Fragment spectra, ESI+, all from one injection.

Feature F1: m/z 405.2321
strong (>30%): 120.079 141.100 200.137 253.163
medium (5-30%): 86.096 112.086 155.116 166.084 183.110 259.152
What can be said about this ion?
By mass alone: 86.096 C5H12N+. Possible markers: 86.096 (leucine or isoleucine immonium). RT 270 s.

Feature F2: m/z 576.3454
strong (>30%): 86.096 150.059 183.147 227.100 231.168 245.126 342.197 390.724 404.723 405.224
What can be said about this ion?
By mass alone: 86.096 C5H12N+. Possible markers: 86.096 (leucine or isoleucine immonium). RT 273 s.

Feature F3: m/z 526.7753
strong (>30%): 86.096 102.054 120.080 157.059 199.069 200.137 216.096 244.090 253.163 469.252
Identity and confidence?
By mass alone: 102.054 C4H8NO2+, 86.096 C5H12N+. Possible markers: 86.096 (leucine or isoleucine immonium). RT 273 s.

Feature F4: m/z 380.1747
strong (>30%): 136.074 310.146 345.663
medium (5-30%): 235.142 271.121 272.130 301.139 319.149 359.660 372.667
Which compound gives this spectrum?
No confident match or formula. RT 259 s.

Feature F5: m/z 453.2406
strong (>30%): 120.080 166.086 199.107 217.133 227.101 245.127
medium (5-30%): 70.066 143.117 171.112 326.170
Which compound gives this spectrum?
By mass alone: 70.066 C4H8N+. RT 278 s.

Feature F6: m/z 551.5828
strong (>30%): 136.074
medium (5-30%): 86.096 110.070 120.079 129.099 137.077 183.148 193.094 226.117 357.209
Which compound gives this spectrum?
By mass alone: 86.096 C5H12N+. Possible markers: 86.096 (leucine or isoleucine immonium). RT 267 s.

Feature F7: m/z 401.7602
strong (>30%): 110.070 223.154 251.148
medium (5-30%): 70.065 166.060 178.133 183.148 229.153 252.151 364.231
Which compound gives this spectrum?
By mass alone: 110.070 C5H8N3+, 70.065 C4H8N+. Possible markers: 110.070 (histidine immonium), 70.065 (proline immonium). RT 275 s.

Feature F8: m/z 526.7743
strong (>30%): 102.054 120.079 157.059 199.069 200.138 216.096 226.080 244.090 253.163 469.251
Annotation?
By mass alone: 102.054 C4H8NO2+. RT 271 s.

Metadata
Source given for the study: food fermentation metagenome
Instrument: maXis
Preparation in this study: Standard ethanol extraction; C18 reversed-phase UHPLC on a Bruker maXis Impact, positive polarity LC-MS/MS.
Sample metadata: extract: ethanol; food category: Cheese_cow_soft_not_bloomy; material: washed cheese; method: C18 RP-UHPLC, positive, maXis Impact
Title: GFOP - Food - Plate7 cheese
Keywords: Global FoodOmics Food cheese untargeted
